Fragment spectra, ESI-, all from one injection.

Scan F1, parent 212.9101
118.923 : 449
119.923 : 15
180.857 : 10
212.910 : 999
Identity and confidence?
Reads as inorganic or metal-containing ion. Eluted at 8.8 min. Collision energy 21.5.

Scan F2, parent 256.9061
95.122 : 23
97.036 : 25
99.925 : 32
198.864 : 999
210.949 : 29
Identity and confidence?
Reads as inorganic or metal-containing ion. This scan alone may not settle the call. Eluted at 5.6 min. Collision energy 21.5.

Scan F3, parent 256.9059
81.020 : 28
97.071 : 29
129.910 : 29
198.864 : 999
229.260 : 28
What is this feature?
Reads as inorganic or metal-containing ion. Eluted at 6.8 min. Collision energy 21.5.

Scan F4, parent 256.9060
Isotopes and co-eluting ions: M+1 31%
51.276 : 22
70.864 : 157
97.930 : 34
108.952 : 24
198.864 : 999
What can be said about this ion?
Reads as inorganic or metal-containing ion. This scan alone may not settle the call. Eluted at 4.9 min. Collision energy 21.5.

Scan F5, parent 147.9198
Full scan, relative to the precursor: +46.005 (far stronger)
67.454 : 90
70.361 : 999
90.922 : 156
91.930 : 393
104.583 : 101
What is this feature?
Reads as inorganic or metal-containing ion. This scan alone may not settle the call. Eluted at 4.1 min. Collision energy 21.5.

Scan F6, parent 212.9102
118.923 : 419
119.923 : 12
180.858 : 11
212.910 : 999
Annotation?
Reads as inorganic or metal-containing ion. Eluted at 7.6 min. Collision energy 21.5.

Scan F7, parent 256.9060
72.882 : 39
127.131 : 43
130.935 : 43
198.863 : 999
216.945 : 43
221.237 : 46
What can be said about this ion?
Reads as inorganic or metal-containing ion. Eluted at 8.6 min. Collision energy 21.5.

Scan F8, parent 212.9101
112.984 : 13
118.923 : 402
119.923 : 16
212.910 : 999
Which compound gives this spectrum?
Reads as inorganic or metal-containing ion. Eluted at 7.3 min. Collision energy 21.5.

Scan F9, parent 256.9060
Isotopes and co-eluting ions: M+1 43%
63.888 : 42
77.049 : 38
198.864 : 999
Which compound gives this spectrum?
Reads as inorganic or metal-containing ion. This scan alone may not settle the call. Eluted at 9.7 min. Collision energy 21.5.

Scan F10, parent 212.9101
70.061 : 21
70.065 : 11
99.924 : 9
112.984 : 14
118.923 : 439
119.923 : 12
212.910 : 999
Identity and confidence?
Reads as inorganic or metal-containing ion. Eluted at 2.4 min. Collision energy 21.5.

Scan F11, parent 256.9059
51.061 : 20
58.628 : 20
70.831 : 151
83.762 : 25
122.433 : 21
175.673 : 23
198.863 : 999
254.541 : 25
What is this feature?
Reads as inorganic or metal-containing ion. This scan alone may not settle the call. Eluted at 2.6 min. Collision energy 21.5.

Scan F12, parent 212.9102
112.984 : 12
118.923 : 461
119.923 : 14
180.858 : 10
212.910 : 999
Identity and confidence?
Reads as inorganic or metal-containing ion. Eluted at 6.2 min. Collision energy 21.5.

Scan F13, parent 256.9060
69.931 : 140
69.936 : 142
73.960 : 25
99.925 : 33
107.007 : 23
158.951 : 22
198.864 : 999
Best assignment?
Reads as inorganic or metal-containing ion. Eluted at 3.1 min. Collision energy 21.5.

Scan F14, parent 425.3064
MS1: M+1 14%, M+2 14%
55.957 : 69
304.714 : 72
368.235 : 897 = C24H32O3-•
425.306 : 999 = C28H41O3- precursor
What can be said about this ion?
Tentative composition C28H41O3-. Another ion of the same compound would help confirm this. Eluted at 7.0 min. Collision energy 21.5.

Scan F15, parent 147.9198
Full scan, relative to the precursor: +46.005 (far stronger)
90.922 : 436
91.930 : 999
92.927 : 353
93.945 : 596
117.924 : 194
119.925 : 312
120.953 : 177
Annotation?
Reads as inorganic or metal-containing ion. Eluted at 1.4 min. Collision energy 21.5.

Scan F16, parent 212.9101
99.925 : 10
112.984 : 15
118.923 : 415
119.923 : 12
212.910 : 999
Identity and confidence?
Reads as inorganic or metal-containing ion. Eluted at 4.2 min. Collision energy 21.5.

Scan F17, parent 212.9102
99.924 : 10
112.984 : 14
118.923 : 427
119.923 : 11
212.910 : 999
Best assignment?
Reads as inorganic or metal-containing ion. Eluted at 4.5 min. Collision energy 21.5.

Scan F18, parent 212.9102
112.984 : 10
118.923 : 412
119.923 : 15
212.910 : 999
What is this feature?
Reads as inorganic or metal-containing ion. Eluted at 5.7 min. Collision energy 21.5.

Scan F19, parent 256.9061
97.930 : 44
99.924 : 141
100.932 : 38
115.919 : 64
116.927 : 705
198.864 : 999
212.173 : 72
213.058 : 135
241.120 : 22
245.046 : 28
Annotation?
Reads as inorganic or metal-containing ion. The spectrum may be mixed. Eluted at 1.3 min. Collision energy 21.5.

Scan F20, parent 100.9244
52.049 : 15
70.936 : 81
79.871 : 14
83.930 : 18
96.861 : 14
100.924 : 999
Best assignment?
Reads as inorganic or metal-containing ion. The spectrum may be mixed. Eluted at 6.8 min. Collision energy 21.5.

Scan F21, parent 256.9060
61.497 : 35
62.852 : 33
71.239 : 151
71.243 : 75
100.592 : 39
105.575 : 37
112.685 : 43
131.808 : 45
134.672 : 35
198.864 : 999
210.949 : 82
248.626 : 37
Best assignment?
Reads as inorganic or metal-containing ion. This scan alone may not settle the call. Eluted at 8.1 min. Collision energy 21.5.

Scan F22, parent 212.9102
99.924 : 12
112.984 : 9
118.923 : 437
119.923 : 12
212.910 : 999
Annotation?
Reads as inorganic or metal-containing ion. Eluted at 3.1 min. Collision energy 21.5.

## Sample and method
Source: Solanum lycopersicum
Instrument: Thermo Q Exactive Plus Orbitrap
Study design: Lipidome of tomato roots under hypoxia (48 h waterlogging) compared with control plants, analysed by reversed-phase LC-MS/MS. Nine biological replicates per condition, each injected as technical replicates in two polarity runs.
Treatment: hypoxia (48 h waterlogging)
Strain: Moneymaker
Extract: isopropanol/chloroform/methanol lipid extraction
Material: roots
Method: C30 reversed phase, negative mode
Data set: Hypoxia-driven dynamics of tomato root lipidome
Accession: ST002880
